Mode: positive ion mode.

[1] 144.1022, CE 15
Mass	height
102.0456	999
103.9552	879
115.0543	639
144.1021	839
Ion formula probably C7H14NO2+. Some main peaks are unassigned, so the spectrum may be mixed. RT = 598 s

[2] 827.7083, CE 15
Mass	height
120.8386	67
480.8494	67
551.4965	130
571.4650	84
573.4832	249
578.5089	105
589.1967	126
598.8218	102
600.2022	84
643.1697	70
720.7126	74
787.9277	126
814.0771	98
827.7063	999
Ion formula probably C51H96NaO6+. This ion alone may not settle the call. RT = 642 s

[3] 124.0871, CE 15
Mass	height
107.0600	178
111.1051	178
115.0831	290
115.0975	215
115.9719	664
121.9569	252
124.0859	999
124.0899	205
Ion formula C6H10N3+; adduct and structure open. This scan alone may not settle the call. Some main peaks are unassigned, so the spectrum may be mixed. RT = 652 s

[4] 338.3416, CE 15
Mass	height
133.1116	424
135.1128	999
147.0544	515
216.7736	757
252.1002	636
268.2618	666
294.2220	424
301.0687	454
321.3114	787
Ion formula probably C22H44NO+. Some main peaks are unassigned, so the spectrum may be mixed. RT = 653 s

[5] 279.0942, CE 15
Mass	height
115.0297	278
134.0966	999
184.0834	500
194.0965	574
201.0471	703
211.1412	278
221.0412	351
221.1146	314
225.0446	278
Ion formula C18H16OP+; adduct and structure open. This scan alone may not settle the call. Some main peaks are unassigned, so the spectrum may be mixed. The spectrum may be mixed. RT = 662 s

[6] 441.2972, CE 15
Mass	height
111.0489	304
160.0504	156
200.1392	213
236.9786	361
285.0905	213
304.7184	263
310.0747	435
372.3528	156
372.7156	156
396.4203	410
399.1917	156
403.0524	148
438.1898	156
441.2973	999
Ion formula probably C26H42NaO4+. This ion alone may not settle the call. Some main peaks are unassigned, so the spectrum may be mixed. RT = 672 s

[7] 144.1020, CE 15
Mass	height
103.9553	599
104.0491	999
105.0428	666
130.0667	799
Ion formula probably C7H14NO2+. Some main peaks are unassigned, so the spectrum may be mixed. RT = 676 s

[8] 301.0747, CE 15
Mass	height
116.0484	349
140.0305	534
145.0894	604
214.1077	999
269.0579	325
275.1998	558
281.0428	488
Ion formula C18H15NaOP+; adduct and structure open. This ion alone may not settle the call. Some main peaks are unassigned, so the spectrum may be mixed. The spectrum may be mixed. RT = 684 s

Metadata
Acquired on: Waters SYNAPT G2-S
